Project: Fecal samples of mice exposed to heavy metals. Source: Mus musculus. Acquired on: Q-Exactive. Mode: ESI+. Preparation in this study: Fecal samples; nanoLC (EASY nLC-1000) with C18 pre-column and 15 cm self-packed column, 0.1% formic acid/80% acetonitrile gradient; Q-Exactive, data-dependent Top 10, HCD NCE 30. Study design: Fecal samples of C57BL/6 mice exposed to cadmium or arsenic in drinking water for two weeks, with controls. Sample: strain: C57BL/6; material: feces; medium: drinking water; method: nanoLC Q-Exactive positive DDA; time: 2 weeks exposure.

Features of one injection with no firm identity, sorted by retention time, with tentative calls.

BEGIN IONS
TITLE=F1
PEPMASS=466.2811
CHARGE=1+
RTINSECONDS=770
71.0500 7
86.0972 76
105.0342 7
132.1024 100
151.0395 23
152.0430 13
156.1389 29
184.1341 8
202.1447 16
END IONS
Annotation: Best ion formula, uncertain: C25H40NO7+. Estimated probability 0.58.
Fragment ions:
- 71.0500 = C4H7O+
- 86.0972 = C5H12N+
- 105.0342 = C7H5O+
- 132.1024 = C6H14NO2+
- 151.0395 = C8H7O3+
- 156.1389 = C9H18NO+
- 184.1341 = C10H18NO2+
- 202.1447 = C10H20NO3+

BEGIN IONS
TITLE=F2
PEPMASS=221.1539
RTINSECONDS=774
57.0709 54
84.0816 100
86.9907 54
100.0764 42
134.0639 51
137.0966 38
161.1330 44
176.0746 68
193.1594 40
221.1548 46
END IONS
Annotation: Precursor loses CO to 193.1594, C2H4O2 to 161.1330. Small ions: 161.1330 C12H17+, 84.0816 C5H10N+, 57.0709 C4H9+. Often a marker: 84.0816 (lysine or pipecolate immonium); isomers are possible. No formula scored well. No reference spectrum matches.

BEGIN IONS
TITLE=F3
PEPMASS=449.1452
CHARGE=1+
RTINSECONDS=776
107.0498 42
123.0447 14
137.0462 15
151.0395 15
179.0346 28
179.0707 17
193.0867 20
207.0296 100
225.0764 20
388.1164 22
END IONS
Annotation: Likely formula C22H24O10 ([M+H]+, ion C22H25O10+). Estimated probability 0.88.
Fragment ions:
- 107.0498 = C7H7O+
- 123.0447 = C7H7O2+
- 151.0395 = C8H7O3+
- 179.0346 = C9H7O4+
- 179.0707 = C10H11O3+
- 193.0867 = C11H13O3+
- 207.0296 = C10H7O5+
- 225.0764 = C11H13O5+
- 388.1164 = C20H20O8+•

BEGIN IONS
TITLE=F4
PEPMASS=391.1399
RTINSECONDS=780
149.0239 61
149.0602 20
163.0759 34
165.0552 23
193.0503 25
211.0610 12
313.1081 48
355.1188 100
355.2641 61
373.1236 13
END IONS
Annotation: Likely formula C20H22O8 ([M+H]+, ion C20H23O8+). Estimated probability 0.80.
Fragment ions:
- 149.0239 = C8H5O3+
- 149.0602 = C9H9O2+
- 163.0759 = C10H11O2+
- 165.0552 = C9H9O3+
- 193.0503 = C10H9O4+
- 211.0610 = C10H11O5+
- 313.1081 = C18H17O5+ (C2H6O3 lost)
- 355.1188 = C20H19O6+ (2 H2O lost)

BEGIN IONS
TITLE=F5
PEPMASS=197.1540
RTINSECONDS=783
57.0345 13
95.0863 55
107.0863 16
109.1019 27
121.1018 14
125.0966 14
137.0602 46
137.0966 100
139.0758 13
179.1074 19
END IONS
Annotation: Likely formula C12H20O2 ([M+H]+, ion C12H21O2+). Estimated probability 0.74.
Fragment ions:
- 57.0345 = C3H5O+
- 95.0863 = C7H11+
- 107.0863 = C8H11+ (C4H10O2 lost)
- 109.1019 = C8H13+ (C4H8O2 lost)
- 121.1018 = C9H13+ (C3H8O2 lost)
- 125.0966 = C8H13O+ (C4H8O lost)
- 137.0966 = C9H13O+ (C3H8O lost)
- 139.0758 = C8H11O2+ (C4H10 lost)

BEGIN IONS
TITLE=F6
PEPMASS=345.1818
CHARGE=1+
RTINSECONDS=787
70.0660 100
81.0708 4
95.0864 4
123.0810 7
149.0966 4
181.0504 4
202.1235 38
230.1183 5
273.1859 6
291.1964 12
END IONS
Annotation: Likely formula C19H24N2O4 ([M+H]+, ion C19H25N2O4+). Estimated probability 0.86.
Fragment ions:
- 70.0660 = C4H8N+
- 81.0708 = C6H9+
- 95.0864 = C7H11+
- 123.0810 = C8H11O+
- 149.0966 = C10H13O+
- 181.0504 = C9H9O4+
- 202.1235 = C13H16NO+
- 230.1183 = C14H16NO2+
- 273.1859 = C18H25O2+ (CN2O2 lost)
Ranked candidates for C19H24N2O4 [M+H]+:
- O=C(O)C1CCCN1C(=O)C1CCCN1C(=O)CCc1ccccc1 (in silico) (15%)
- none of these (85%)

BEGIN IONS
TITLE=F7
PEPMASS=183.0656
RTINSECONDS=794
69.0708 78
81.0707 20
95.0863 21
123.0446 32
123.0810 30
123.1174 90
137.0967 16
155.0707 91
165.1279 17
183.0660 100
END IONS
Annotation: Likely formula C9H10O4 ([M+H]+, ion C9H11O4+). Estimated probability 0.81.
Fragment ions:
- 69.0708 = C5H9+
- 81.0707 = C6H9+
- 95.0863 = C7H11+ (C2O4 lost)
- 123.0446 = C7H7O2+ (C2H4O2 lost)
- 155.0707 = C8H11O3+ (CO lost)
- 183.0660 = C9H11O4+ precursor
Ranked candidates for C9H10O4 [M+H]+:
- Syringaldehyde, COc1cc(C=O)cc(OC)c1O (7%)
- (3,5-dimethoxyphenyl) formate, COc1cc(OC)cc(OC=O)c1 (3%)
- 2-hydroxy-4,6-dimethoxybenzaldehyde, COc1cc(O)c(C=O)c(OC)c1 (3%)
- none of these (87%)

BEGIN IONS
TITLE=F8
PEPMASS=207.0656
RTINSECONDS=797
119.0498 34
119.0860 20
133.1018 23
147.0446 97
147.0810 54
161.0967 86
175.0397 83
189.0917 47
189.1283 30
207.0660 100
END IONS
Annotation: [M+H-H2O]+ of C11H12O5; probably Sinapic acid, COc1cc(C=CC(=O)O)cc(OC)c1O or a near isomer. Estimated probability 0.83.
Fragment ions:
- 119.0498 = C8H7O+ (C3H4O3 lost)
- 119.0860 = C9H11+ (C2O4 lost)
- 147.0446 = C9H7O2+ (C2H4O2 lost)
- 175.0397 = C10H7O3+ (CH4O lost)
- 207.0660 = C11H11O4+ precursor
Ranked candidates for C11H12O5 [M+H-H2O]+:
- Sinapic acid, COc1cc(C=CC(=O)O)cc(OC)c1O (24%)
- 3-hydroxy-1-(4-hydroxy-3,5-dimethoxyphenyl)prop-2-en-1-one, COc1cc(C(=O)C=CO)cc(OC)c1O (4%)
- none of these (72%)
